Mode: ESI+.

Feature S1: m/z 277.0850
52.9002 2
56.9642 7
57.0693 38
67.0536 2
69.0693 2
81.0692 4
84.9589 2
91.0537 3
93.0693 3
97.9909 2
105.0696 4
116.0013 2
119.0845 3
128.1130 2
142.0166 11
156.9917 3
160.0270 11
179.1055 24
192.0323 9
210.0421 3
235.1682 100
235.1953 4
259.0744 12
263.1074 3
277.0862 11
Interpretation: Reads as calcium adduct ion (CaC12H17N2O3+). Observed at 479 s.

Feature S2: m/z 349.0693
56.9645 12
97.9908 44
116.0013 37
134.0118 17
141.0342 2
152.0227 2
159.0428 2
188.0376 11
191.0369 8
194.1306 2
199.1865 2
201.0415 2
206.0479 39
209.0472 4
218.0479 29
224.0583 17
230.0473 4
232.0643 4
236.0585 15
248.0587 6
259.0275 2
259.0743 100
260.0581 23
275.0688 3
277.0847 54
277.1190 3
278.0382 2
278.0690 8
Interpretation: Reads as calcium adduct ion (CaC14H17N2O6+). Observed at 477 s.

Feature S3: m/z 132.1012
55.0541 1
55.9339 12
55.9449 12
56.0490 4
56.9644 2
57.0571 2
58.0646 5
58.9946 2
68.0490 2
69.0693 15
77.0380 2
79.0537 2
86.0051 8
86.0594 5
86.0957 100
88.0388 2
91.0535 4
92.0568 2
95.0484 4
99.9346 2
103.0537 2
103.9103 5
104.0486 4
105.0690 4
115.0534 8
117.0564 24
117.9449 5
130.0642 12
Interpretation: [M+H]+ of C6H13NO2; a weak lead is Isoleucine, CCC(C)C(N)C(=O)O or something close to it. Likely class: Carboxylic acids and derivatives. Observed at 480 s.
Structure candidates for C6H13NO2 [M+H]+, most likely first: Isoleucine, CCC(C)C(N)C(=O)O: 0.53 | Leucine, CC(C)CC(N)C(=O)O: 0.05 | other: 0.42
Peak assignments: 58.0646 C3H8N+ (C3H6O2 lost) | 69.0693 C5H9+ (CH5NO2 lost) | 86.0594 C4H8NO+ (C2H6O lost) | 86.0957 C5H12N+ (CH2O2 lost)

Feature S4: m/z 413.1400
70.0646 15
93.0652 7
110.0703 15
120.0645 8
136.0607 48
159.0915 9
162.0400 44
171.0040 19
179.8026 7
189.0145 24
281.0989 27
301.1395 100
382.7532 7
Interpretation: Fragments with one fitting formula: 162.0400 C6H4N5O+, 136.0607 C5H6N5+, 120.0645 C4H10NO3+, 110.0703 C5H8N3+, 70.0646 C4H8N+. Formula candidates: C15H21N6O8+ 0.36. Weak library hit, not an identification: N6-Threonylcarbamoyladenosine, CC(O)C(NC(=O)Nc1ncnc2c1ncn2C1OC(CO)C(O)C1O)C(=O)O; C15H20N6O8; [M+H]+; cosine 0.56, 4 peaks. Observed at 480 s.

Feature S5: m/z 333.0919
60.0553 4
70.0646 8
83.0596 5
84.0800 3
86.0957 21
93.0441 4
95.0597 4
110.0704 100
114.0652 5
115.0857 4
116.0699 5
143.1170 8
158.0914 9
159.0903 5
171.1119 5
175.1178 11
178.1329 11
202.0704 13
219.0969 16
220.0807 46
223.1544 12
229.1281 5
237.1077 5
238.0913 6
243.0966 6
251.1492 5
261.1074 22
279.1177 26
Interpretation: Fragments with one fitting formula: 158.0914 C6H12N3O2+, 143.1170 C7H15N2O+, 116.0699 C5H10NO2+, 114.0652 C4H8N3O+, 110.0704 C5H8N3+, 86.0957 C5H12N+, 83.0596 C4H7N2+, 70.0646 C4H8N+. No confident formula. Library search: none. Observed at 478 s.

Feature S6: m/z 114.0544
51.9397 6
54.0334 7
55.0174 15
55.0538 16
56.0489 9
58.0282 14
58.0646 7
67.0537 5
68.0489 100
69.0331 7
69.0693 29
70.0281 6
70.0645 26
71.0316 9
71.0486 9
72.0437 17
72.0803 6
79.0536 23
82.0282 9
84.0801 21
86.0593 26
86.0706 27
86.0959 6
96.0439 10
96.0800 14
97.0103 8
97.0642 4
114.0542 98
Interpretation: Ion C5H8NO2+, likely [M+H]+ of C5H7NO2; structure open. Observed at 476 s.
Peak assignments: 54.0334 C3H4N+ (C2H4O2 lost) | 55.0174 C3H3O+ (C2H5NO lost) | 55.0538 C4H7+ (CHNO2 lost) | 56.0489 C3H6N+ (C2H2O2 lost) | 58.0282 C2H4NO+ (C3H4O lost) | 58.0646 C3H8N+ (C2O2 lost) | 68.0489 C4H6N+ (CH2O2 lost) | 69.0331 C4H5O+ (CH3NO lost) | 70.0281 C3H4NO+ (C2H4O lost) | 70.0645 C4H8N+ (CO2 lost) | 71.0486 C4H7O+ (HNCO lost) | 72.0437 C3H6NO+ (C2H2O lost) | 82.0282 C4H4NO+ (CH4O lost) | 86.0593 C4H8NO+ (CO lost) | 96.0439 C5H6NO+ (H2O lost) | 114.0542 C5H8NO2+ precursor

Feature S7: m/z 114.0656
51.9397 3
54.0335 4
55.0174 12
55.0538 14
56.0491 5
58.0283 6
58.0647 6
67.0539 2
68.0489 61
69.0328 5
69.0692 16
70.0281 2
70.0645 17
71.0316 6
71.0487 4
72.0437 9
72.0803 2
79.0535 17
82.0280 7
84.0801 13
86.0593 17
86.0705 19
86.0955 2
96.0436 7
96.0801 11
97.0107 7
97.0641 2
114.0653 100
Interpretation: Ion C4H8N3O+, likely [M+H]+ of C4H7N3O; structure open. Observed at 477 s.

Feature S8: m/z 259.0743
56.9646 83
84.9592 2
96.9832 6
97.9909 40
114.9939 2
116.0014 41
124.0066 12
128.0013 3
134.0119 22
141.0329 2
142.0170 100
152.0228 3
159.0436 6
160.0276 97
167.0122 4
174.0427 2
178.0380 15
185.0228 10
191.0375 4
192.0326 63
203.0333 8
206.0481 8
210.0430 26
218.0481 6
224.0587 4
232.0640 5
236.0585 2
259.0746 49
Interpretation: Reads as calcium adduct ion (CaC12H15N2O2+). Observed at 477 s.

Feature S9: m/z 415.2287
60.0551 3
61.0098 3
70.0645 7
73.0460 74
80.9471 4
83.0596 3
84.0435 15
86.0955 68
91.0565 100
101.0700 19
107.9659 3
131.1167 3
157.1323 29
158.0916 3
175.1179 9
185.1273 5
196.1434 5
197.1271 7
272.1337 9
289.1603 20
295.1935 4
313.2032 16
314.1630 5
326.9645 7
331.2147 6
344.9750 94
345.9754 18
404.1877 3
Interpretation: Fragments with one fitting formula: 157.1323 C8H17N2O+, 101.0700 C4H9N2O+, 86.0955 C5H12N+, 84.0435 C4H6NO+, 70.0645 C4H8N+. No confident formula. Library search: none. Observed at 474 s.

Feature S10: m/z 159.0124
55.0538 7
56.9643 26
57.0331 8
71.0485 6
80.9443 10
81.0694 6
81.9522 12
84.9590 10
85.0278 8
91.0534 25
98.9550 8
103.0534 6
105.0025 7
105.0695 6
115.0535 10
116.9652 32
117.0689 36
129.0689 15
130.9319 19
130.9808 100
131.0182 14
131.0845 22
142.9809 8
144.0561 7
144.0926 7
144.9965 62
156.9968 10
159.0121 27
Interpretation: Mass differences fit CO to 131.0182, C2H4 to 130.9808, C3H6 to 116.9652. Fragments with one fitting formula: 85.0278 C4H5O2+, 57.0331 C3H5O+, 55.0538 C4H7+. No confident formula. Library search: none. Observed at 476 s.

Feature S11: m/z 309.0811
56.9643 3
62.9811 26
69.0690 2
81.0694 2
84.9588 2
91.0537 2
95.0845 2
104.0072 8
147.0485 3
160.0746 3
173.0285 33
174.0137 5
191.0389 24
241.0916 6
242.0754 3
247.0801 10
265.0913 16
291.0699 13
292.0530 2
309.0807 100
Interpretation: Mass differences fit H2O to 291.0699, CO2 to 265.0913. Fragments with one fitting formula: 95.0845 C7H11+, 91.0537 C7H7+, 81.0694 C6H9+, 69.0690 C5H9+. No confident formula. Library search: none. Observed at 478 s.

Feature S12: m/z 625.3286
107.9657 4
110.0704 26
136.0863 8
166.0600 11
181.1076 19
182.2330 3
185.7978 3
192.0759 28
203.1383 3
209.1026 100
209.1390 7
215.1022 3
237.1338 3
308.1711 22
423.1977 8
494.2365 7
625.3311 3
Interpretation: [M+H]+ of C27H44N8O9; a weak lead is CCC(C)C(NC(=O)C(CC(=O)O)NC(=O)C(NC(=O)C(C)NC(=O)C(Cc1cnc[nH]1)NC(=O)C(C)N)C(C)C)C(=O)O or something close to it. Likely class: Polypeptides. Observed at 474 s.
Peak assignments: 110.0704 C5H8N3+ | 136.0863 C7H10N3+ | 166.0600 C7H8N3O2+ | 181.1076 C8H13N4O+ | 192.0759 C9H10N3O2+ | 209.1026 C9H13N4O2+ | 494.2365 C26H32N5O5+ | 625.3311 C27H45N8O9+ precursor

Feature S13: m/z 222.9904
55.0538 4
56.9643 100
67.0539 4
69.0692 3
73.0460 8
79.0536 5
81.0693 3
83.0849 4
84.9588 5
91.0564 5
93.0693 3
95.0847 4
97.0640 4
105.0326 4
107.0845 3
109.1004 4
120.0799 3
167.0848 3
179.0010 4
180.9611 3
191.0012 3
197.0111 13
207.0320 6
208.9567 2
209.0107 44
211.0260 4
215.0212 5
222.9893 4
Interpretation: Reads as calcium adduct ion (CaC8H7O5+). Observed at 479 s.

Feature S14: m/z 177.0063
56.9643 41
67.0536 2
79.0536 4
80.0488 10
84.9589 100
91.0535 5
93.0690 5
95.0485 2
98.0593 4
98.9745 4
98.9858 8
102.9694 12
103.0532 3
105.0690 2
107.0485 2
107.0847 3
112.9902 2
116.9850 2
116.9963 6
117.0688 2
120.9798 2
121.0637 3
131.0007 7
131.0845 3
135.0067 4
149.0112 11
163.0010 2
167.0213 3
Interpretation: Reads as calcium adduct ion (CaC4H9O5+). Observed at 476 s.

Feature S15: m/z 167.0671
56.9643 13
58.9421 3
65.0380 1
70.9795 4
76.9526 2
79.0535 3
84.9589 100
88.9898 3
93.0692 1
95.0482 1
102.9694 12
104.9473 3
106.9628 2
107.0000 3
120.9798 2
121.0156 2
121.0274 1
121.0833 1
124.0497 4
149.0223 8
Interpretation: Reads as inorganic or metal-containing ion. This scan alone may not settle the call. Observed at 480 s.

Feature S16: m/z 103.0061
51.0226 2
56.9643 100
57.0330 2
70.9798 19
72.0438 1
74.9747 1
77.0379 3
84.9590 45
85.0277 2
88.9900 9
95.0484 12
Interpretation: Reads as inorganic or metal-containing ion. Observed at 477 s.

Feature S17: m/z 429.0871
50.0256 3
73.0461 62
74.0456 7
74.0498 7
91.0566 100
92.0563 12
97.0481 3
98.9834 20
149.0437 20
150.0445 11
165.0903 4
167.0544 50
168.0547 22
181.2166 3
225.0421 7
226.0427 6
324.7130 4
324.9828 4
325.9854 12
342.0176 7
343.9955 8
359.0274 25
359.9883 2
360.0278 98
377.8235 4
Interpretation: Reads as siloxane background ion. This scan alone may not settle the call. Observed at 475 s.

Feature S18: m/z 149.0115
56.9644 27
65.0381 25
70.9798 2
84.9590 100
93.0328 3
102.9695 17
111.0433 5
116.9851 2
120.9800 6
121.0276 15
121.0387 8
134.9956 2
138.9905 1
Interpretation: Reads as calcium adduct ion (CaC3H9O4+). This scan alone may not settle the call. Observed at 476 s.

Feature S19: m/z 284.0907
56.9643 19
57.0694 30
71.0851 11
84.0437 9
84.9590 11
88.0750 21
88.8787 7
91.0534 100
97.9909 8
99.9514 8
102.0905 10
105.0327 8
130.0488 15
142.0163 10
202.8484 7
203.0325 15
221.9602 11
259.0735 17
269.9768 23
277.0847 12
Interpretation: Formula candidates: C16H14NO4+ 0.56. Under C16H14NO4+: main product ions: 203.0325 C11H7O4+, 130.0488 C5H8NO3+, 105.0327 C7H5O+, 91.0534 C7H7+, 84.0437 C4H6NO+. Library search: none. Observed at 478 s.

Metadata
Species: Homo sapiens
MS platform: Orbitrap Fusion Lumos
Material: plasma (NIST RM 8231 suite)
Extract: cold ethanol protein precipitation
Group: suite 3 material A
Method: C18 HSS T3, positive mode
Title: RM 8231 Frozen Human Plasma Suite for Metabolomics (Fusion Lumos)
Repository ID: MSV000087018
